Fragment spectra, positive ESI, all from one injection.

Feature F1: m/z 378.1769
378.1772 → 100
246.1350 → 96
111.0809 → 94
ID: Low-mass fragments fit 111.0809 C7H11O+. RT 0.8 min.

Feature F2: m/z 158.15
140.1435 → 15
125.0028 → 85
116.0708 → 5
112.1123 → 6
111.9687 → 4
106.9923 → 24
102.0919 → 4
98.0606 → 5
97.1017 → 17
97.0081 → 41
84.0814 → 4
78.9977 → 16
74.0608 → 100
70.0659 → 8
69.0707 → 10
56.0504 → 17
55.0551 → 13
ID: No annotation. RT 0.5 min.

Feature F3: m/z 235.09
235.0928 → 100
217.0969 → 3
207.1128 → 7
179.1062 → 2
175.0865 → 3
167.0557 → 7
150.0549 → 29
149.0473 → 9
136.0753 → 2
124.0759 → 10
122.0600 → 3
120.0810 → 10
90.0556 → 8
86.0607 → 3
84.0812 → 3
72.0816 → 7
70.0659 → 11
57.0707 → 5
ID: Low-mass fragments fit 124.0759 C7H10NO+, 122.0600 C7H8NO+, 120.0810 C8H10N+, 90.0556 C3H8NO2+, 84.0812 C5H10N+. Commonly read as 120.0810 (phenylalanine immonium), though other structures fit. RT 1.4 min.

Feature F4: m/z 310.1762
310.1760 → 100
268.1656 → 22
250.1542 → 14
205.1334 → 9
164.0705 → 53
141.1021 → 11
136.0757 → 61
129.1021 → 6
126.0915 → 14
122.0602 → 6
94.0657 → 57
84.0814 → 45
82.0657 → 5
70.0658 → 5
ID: Low-mass fragments fit 136.0757 C8H10NO+, 129.1021 C6H13N2O+, 126.0915 C7H12NO+, 122.0602 C7H8NO+, 94.0657 C6H8N+, 84.0814 C5H10N+, 82.0657 C5H8N+, 70.0658 C4H8N+. Commonly read as 136.0757 (tyrosine immonium), 84.0814 (lysine or pipecolate immonium), though other structures fit. RT 1.2 min.

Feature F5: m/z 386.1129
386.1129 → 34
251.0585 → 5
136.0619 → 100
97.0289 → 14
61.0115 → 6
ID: Low-mass fragments fit 136.0619 C5H6N5+, 97.0289 C5H5O2+. Commonly read as 136.0619 (protonated adenine), though other structures fit. RT 0.9 min.

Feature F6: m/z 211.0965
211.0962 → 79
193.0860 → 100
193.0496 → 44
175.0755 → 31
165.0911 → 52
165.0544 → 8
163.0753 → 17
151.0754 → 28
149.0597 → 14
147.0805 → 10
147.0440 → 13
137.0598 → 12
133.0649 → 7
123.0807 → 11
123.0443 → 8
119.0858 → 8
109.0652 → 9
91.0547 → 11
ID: Low-mass fragments fit 147.0805 C10H11O+, 123.0807 C8H11O+, 123.0443 C7H7O2+, 119.0858 C9H11+, 109.0652 C7H9O+, 91.0547 C7H7+. RT 1.0 min.

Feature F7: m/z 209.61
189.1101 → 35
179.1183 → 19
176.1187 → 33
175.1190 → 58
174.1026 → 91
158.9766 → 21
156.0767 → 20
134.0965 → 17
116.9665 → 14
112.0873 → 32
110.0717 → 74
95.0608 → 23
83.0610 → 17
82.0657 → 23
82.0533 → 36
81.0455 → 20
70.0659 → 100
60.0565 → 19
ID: No annotation. RT 0.8 min.

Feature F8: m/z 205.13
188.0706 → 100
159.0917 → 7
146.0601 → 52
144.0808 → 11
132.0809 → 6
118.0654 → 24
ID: Unassigned. RT 0.9 min.

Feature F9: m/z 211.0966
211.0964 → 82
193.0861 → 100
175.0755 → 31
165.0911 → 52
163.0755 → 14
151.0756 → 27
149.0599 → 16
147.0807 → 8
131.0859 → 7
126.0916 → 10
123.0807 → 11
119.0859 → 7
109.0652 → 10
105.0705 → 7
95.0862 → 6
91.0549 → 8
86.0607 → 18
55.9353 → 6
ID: Low-mass fragments fit 131.0859 C10H11+, 123.0807 C8H11O+, 119.0859 C9H11+, 109.0652 C7H9O+, 105.0705 C8H9+, 95.0862 C7H11+, 91.0549 C7H7+, 86.0607 C4H8NO+. RT 0.6 min.

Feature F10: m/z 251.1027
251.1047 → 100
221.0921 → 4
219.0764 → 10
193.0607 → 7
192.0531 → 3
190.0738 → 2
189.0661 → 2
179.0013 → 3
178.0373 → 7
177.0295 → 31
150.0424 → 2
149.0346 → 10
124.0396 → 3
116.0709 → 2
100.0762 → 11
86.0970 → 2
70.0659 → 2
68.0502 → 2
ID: Low-mass fragments fit 149.0346 C7H5N2O2+, 124.0396 C6H6NO2+, 116.0709 C5H10NO2+, 100.0762 C5H10NO+, 86.0970 C5H12N+. RT 0.8 min.

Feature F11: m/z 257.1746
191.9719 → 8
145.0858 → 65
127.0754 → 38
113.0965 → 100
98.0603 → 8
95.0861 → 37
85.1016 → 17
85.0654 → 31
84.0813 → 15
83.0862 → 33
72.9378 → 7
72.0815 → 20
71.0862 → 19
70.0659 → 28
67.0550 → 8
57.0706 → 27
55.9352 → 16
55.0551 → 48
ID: Low-mass fragments fit 127.0754 C7H11O2+, 113.0965 C7H13O+, 95.0861 C7H11+, 85.1016 C6H13+, 85.0654 C5H9O+, 84.0813 C5H10N+, 83.0862 C6H11+. Commonly read as 84.0813 (lysine or pipecolate immonium), though other structures fit. RT 0.8 min.

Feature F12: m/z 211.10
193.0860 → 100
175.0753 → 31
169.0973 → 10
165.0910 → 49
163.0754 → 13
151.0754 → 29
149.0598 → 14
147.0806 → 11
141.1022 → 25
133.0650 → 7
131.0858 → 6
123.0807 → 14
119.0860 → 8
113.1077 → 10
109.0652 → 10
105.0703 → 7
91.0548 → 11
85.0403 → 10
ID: Low-mass fragments fit 131.0858 C10H11+, 119.0860 C9H11+, 105.0703 C8H9+, 91.0548 C7H7+. RT 0.7 min.

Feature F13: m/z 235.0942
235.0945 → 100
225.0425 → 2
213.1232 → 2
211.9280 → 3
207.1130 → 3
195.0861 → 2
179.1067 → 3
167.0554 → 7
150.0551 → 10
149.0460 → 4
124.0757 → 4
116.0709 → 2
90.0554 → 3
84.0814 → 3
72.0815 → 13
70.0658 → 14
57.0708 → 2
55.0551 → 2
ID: Low-mass fragments fit 149.0460 C6H5N4O+, 124.0757 C7H10NO+, 116.0709 C5H10NO2+, 90.0554 C3H8NO2+, 84.0814 C5H10N+. Commonly read as 84.0814 (lysine or pipecolate immonium), though other structures fit. RT 1.4 min.

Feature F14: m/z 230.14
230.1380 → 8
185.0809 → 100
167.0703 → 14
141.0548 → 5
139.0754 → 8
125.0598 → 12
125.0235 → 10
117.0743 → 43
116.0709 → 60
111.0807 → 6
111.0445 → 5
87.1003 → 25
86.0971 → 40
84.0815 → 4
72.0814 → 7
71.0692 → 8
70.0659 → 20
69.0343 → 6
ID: Low-mass fragments fit 141.0548 C7H9O3+, 125.0598 C7H9O2+, 116.0709 C5H10NO2+, 111.0807 C7H11O+, 86.0971 C5H12N+, 72.0814 C4H10N+. Commonly read as 86.0971 (leucine or isoleucine immonium), though other structures fit. RT 1.5 min.

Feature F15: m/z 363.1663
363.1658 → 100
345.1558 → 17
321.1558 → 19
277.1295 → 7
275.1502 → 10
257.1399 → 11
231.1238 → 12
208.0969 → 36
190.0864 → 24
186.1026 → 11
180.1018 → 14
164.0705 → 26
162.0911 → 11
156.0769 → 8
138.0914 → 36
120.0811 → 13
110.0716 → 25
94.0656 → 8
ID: Low-mass fragments fit 156.0769 C6H10N3O2+, 138.0914 C8H12NO+, 120.0811 C8H10N+, 110.0716 C5H8N3+, 94.0656 C6H8N+. Commonly read as 120.0811 (phenylalanine immonium), 110.0716 (histidine immonium), though other structures fit. RT 0.9 min.

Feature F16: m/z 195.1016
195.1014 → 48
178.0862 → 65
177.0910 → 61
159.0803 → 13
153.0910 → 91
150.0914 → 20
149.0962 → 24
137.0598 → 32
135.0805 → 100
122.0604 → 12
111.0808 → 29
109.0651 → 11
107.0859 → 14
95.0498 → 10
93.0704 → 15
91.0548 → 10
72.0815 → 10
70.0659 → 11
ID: Low-mass fragments fit 150.0914 C9H12NO+, 149.0962 C10H13O+, 135.0805 C9H11O+, 122.0604 C7H8NO+, 111.0808 C7H11O+, 109.0651 C7H9O+, 107.0859 C8H11+, 95.0498 C6H7O+, 93.0704 C7H9+, 91.0548 C7H7+. RT 1.3 min.

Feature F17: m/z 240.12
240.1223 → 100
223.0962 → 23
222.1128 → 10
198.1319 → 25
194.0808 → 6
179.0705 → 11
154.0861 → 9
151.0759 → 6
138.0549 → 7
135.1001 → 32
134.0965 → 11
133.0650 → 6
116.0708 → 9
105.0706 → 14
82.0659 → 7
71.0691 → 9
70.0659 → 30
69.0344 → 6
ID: Low-mass fragments fit 116.0708 C5H10NO2+. RT 1.4 min.

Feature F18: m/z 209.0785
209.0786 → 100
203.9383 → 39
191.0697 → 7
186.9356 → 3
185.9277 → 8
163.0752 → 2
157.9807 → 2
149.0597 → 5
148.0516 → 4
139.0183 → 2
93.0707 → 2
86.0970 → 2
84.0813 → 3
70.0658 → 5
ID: Low-mass fragments fit 70.0658 C4H8N+. RT 1.4 min.

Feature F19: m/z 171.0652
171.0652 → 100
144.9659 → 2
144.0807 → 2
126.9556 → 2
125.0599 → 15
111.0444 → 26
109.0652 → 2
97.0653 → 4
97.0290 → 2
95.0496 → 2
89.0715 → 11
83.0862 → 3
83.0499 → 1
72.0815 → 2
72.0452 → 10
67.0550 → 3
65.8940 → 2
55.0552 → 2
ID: Low-mass fragments fit 125.0599 C7H9O2+, 111.0444 C6H7O2+, 109.0652 C7H9O+, 97.0653 C6H9O+, 97.0290 C5H5O2+, 95.0496 C6H7O+, 89.0715 C3H9N2O+. RT 1.4 min.

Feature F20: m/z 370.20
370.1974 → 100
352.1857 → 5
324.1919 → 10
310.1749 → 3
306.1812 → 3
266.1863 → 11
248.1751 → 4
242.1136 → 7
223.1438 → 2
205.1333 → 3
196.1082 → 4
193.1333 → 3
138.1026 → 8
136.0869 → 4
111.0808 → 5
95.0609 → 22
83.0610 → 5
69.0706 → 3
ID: Low-mass fragments fit 138.1026 C7H12N3+, 136.0869 C7H10N3+, 111.0808 C7H11O+, 95.0609 C5H7N2+, 83.0610 C4H7N2+. RT 0.6 min.

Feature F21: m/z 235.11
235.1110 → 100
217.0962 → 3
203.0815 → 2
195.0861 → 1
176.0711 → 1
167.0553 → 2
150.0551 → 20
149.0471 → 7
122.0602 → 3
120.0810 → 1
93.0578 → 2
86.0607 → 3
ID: Not annotated. RT 1.3 min.

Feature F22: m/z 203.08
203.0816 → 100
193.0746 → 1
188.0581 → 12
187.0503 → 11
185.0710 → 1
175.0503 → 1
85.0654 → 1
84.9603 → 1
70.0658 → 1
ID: Low-mass fragments fit 85.0654 C5H9O+. RT 1.0 min.

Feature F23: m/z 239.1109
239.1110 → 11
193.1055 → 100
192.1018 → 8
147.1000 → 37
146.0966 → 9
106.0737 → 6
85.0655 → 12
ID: Ion formula C12H16NO4+; adduct and structure open. The selected precursor is its M+1 isotope peak. RT 0.7 min.

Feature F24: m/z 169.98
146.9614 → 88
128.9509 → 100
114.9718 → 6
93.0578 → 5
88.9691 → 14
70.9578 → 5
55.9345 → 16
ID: Likely inorganic or metal-containing ion. RT 0.8 min.

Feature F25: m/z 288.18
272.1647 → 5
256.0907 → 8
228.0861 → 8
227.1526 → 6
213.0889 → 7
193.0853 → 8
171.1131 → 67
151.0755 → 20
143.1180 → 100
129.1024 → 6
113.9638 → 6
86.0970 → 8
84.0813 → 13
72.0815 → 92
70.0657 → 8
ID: Low-mass fragments fit 143.1180 C7H15N2O+, 129.1024 C6H13N2O+, 86.0970 C5H12N+, 84.0813 C5H10N+, 70.0657 C4H8N+. RT 1.2 min.

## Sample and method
Organism: Nigrospora oryzae
Acquired on: Q Exactive Plus
Preparation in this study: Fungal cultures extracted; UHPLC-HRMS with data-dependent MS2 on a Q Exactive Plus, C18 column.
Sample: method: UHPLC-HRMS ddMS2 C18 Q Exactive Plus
Project: environmental fungi dataset 01
